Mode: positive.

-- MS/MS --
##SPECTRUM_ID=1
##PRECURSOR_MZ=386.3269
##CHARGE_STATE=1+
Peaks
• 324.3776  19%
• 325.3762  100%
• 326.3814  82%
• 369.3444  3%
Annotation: Tentative composition C22H44NO4+. This scan alone may not settle the call. Much of the strong signal is not assigned to this ion. Retention 10.0 min.

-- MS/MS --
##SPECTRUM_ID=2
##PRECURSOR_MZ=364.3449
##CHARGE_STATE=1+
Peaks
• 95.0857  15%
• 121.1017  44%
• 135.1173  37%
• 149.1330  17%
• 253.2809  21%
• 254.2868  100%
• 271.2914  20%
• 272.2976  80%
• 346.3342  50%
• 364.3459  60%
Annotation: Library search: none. No confident formula. Mass differences fit H2O to 346.3342. Fragments with one fitting formula: 149.1330 C11H17+, 135.1173 C10H15+, 121.1017 C9H13+, 95.0857 C7H11+. Retention 10.0 min.

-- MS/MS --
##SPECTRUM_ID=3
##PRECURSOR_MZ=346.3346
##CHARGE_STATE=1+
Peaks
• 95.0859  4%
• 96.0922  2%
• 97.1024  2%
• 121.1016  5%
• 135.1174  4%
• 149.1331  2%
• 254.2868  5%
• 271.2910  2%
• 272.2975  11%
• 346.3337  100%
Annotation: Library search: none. No confident formula. Fragments with one fitting formula: 135.1174 C10H15+, 121.1016 C9H13+, 95.0859 C7H11+. Retention 10.0 min.

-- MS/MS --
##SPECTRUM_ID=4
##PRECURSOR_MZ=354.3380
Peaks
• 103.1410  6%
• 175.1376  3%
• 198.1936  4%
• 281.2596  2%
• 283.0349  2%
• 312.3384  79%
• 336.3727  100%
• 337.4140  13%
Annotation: Tentative composition C22H44NO2+. Much of the strong signal is not assigned to this ion. Retention 10.0 min.

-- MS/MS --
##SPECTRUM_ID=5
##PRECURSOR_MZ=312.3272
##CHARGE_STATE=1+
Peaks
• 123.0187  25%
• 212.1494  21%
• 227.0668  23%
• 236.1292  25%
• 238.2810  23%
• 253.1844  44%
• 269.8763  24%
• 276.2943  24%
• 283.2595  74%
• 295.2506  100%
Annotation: Tentative composition C20H42NO+. This scan alone may not settle the call. Much of the strong signal is not assigned to this ion. Retention 10.0 min.

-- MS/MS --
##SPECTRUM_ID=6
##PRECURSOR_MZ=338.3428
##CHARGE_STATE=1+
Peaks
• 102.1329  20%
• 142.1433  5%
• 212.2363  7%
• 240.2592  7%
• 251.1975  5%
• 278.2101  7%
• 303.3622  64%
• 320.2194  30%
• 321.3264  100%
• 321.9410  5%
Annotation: Composition C22H44NO+; not identified further. This scan alone may not settle the call. Much of the strong signal is not assigned to this ion. Retention 10.1 min.

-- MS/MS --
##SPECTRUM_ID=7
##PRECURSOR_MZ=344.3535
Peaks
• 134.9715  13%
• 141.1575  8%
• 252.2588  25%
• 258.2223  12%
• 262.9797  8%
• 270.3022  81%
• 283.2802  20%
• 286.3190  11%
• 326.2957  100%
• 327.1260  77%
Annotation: Tentative composition C21H46NO2+. Much of the strong signal is not assigned to this ion. Retention 10.1 min.

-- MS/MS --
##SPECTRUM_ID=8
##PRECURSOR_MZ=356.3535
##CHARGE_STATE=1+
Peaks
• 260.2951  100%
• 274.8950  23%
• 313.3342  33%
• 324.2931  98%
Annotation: Composition C22H46NO2+; not identified further. Retention 10.1 min.

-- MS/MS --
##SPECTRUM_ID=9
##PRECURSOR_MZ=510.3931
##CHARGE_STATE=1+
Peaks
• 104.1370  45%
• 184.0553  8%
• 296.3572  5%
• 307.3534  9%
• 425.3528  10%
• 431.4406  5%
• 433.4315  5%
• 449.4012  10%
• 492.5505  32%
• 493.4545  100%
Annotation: Tentative composition C26H57NO6P+. Much of the strong signal is not assigned to this ion. Retention 10.2 min.

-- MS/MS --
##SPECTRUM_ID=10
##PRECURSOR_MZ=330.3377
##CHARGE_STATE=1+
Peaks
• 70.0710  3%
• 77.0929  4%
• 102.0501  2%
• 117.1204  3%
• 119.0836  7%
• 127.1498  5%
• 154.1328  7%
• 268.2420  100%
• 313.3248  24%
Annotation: Tentative composition C20H44NO2+. Much of the strong signal is not assigned to this ion. Retention 10.3 min.

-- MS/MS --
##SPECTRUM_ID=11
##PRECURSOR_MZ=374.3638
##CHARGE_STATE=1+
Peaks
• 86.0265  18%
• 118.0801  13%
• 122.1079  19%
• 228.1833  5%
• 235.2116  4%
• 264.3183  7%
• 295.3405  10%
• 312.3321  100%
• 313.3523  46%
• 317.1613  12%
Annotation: Composition C22H48NO3+; not identified further. This scan alone may not settle the call. Much of the strong signal is not assigned to this ion. Retention 10.3 min.

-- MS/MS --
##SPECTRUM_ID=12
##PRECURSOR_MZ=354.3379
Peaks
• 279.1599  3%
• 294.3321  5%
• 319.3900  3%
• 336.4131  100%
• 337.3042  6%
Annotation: Tentative composition C22H44NO2+. This scan alone may not settle the call. Much of the strong signal is not assigned to this ion. Retention 10.4 min.

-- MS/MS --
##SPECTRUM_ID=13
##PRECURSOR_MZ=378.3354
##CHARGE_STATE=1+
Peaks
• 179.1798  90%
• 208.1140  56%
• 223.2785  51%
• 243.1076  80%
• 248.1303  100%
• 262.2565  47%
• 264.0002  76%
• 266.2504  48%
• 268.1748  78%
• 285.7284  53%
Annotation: Tentative composition C22H45NNaO2+. This ion alone may not settle the call. Much of the strong signal is not assigned to this ion. Retention 10.4 min.

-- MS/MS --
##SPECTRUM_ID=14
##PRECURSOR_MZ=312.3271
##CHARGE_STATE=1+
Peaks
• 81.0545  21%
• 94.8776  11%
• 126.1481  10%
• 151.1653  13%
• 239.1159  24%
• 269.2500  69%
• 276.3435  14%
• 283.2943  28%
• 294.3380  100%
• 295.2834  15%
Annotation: Tentative composition C20H42NO+. This scan alone may not settle the call. Much of the strong signal is not assigned to this ion. Retention 10.6 min.

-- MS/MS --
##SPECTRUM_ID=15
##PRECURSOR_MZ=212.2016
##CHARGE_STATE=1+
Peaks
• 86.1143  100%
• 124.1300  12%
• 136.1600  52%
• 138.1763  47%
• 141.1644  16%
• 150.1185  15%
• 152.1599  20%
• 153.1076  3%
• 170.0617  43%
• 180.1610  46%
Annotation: Tentative composition C13H26NO+. Much of the strong signal is not assigned to this ion. Retention 10.6 min.

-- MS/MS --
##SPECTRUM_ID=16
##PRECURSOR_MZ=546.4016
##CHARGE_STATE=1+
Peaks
• 121.0653  29% <C8H9O+>
• 133.0865  100%
• 147.0807  16% <C10H11O+>
• 165.0913  36% <C10H13O2+>
• 177.1131  31%
• 209.1185  24% <C12H17O3+>
• 247.2058  35% <C17H27O+>
• 291.2329  65% <C19H31O2+>
• 324.0089  8%
• 403.2344  19% <C20H35O8+ (C9H21N lost)>
Annotation: [M+NH4]+ of C29H52O8; a weak lead is CCCCCCCCCc1ccc(OCCOCCOCCOCCOCCOCCOCCO)cc1 or something close to it. Retention 10.7 min.
Ranked candidates for C29H52O8 [M+NH4]+: CCCCCCCCCc1ccc(OCCOCCOCCOCCOCCOCCOCCO)cc1, p=0.21; CCCCCCC(C)(C)c1ccc(OCCOCCOCCOCCOCCOCCOCCO)cc1, p=0.17; not listed, p=0.62

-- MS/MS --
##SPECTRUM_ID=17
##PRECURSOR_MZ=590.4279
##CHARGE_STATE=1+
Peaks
• 121.0648  22% <C8H9O+>
• 131.0702  11% <C6H11O3+>
• 133.0865  100%
• 147.0808  10% <C10H11O+>
• 165.0912  27% <C10H13O2+>
• 177.1132  30%
• 209.1176  16% <C12H17O3+>
• 247.2067  52% <C17H27O+>
• 291.2328  73% <C19H31O2+>
• 324.0089  11%
Annotation: [M+NH4]+ of C31H56O9; a weak lead is CCCCCCCCCc1ccc(OCCOCCOCCOCCOCCOCCOCCOCCO)cc1 or something close to it. Retention 10.8 min.
Ranked candidates for C31H56O9 [M+NH4]+: CCCCCCCCCc1ccc(OCCOCCOCCOCCOCCOCCOCCOCCO)cc1, p=0.34; CCC(C)CCC(CC)c1ccc(OCCOCCOCCOCCOCCOCCOCCOCCO)cc1, p=0.04; CCCCCCC(C)(C)c1ccc(OCCOCCOCCOCCOCCOCCOCCOCCO)cc1, p=0.04; CCCCC(CCCC)c1ccc(OCCOCCOCCOCCOCCOCCOCCOCCO)cc1, p=0.03; not listed, p=0.55

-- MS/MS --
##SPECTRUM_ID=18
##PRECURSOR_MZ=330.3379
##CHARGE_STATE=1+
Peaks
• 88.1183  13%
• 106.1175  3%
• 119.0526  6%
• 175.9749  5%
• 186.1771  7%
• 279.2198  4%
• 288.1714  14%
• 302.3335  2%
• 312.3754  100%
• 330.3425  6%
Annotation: Tentative composition C20H44NO2+. Much of the strong signal is not assigned to this ion. Retention 10.8 min.

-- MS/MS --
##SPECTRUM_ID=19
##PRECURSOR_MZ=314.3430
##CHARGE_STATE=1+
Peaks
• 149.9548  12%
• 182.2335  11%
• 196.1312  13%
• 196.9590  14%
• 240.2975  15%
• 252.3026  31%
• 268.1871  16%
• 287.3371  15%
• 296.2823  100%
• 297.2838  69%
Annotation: Tentative composition C20H44NO+. This scan alone may not settle the call. Much of the strong signal is not assigned to this ion. Retention 10.8 min.

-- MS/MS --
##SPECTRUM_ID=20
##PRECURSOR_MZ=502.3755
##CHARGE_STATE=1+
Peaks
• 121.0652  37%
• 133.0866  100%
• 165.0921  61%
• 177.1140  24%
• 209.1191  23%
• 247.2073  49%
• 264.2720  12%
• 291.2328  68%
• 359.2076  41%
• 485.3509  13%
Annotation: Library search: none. No confident formula. Fragments with one fitting formula: 165.0921 C10H13O2+, 133.0866 C6H13O3+, 121.0652 C8H9O+. Retention 10.8 min.

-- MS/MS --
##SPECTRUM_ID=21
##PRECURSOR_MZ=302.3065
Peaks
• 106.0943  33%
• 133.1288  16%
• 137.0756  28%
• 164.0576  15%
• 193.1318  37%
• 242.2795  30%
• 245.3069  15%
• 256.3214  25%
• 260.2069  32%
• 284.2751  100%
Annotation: Tentative composition C18H40NO2+. Much of the strong signal is not assigned to this ion. Retention 10.9 min.

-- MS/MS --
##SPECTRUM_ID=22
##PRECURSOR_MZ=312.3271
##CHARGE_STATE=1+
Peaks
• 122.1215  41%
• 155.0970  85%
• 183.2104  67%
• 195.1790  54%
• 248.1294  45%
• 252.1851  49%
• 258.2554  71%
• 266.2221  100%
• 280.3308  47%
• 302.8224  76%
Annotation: Tentative composition C20H42NO+. Much of the strong signal is not assigned to this ion. Retention 10.9 min.

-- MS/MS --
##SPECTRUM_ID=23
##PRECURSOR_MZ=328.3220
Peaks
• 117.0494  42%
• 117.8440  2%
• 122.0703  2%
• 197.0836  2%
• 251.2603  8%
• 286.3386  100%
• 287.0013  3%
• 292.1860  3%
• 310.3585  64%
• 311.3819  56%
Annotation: Tentative composition C20H42NO2+. Much of the strong signal is not assigned to this ion. Retention 11.0 min.

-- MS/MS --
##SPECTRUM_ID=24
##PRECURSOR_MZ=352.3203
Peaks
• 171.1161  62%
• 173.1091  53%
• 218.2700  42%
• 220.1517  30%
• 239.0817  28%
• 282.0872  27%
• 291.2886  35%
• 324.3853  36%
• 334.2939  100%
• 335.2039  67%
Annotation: Composition C20H43NNaO2+; not identified further. This ion alone may not settle the call. Much of the strong signal is not assigned to this ion. Retention 11.0 min.

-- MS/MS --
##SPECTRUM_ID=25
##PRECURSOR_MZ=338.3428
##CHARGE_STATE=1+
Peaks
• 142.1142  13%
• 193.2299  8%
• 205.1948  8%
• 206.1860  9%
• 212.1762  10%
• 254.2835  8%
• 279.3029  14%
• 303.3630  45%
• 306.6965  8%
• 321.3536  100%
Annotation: Tentative composition C22H44NO+. This scan alone may not settle the call. Much of the strong signal is not assigned to this ion. Retention 11.1 min.

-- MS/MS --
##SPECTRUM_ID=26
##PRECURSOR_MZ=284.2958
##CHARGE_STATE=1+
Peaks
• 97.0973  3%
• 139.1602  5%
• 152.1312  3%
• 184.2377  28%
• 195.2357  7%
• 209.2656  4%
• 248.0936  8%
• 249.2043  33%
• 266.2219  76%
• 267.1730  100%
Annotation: Tentative composition C18H38NO+. Much of the strong signal is not assigned to this ion. Retention 11.2 min.

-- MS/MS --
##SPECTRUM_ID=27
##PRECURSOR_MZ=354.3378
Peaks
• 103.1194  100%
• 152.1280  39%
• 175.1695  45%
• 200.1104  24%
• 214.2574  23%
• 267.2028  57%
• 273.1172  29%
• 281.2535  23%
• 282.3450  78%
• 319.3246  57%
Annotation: Tentative composition C22H44NO2+. Much of the strong signal is not assigned to this ion. Retention 11.2 min.

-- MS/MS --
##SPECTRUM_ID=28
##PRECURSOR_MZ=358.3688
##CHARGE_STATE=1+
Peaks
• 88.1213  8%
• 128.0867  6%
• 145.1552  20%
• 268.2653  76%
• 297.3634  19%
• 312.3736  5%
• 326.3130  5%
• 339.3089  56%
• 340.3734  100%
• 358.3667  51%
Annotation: Tentative composition C22H48NO2+. This scan alone may not settle the call. Retention 11.3 min.

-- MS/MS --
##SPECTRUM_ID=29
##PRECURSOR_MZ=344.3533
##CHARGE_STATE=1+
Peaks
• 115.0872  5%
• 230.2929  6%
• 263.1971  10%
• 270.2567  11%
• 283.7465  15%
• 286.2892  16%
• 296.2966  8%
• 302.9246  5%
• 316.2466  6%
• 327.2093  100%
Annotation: Tentative composition C21H46NO2+. Much of the strong signal is not assigned to this ion. Retention 11.3 min.

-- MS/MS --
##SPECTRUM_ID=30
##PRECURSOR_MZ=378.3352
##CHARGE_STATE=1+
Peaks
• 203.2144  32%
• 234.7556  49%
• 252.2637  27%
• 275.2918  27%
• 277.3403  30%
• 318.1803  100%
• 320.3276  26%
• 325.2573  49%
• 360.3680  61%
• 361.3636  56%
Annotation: Tentative composition C22H45NNaO2+. This ion alone may not settle the call. Much of the strong signal is not assigned to this ion. Retention 11.3 min.

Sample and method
Organism or sample type: Homo sapiens
Instrument: LTQ Orbitrap Velos
Treatment: viral protein NSP12 plasmid
Material: cells
Time: 48 h
Strain: HEK293T
Dataset: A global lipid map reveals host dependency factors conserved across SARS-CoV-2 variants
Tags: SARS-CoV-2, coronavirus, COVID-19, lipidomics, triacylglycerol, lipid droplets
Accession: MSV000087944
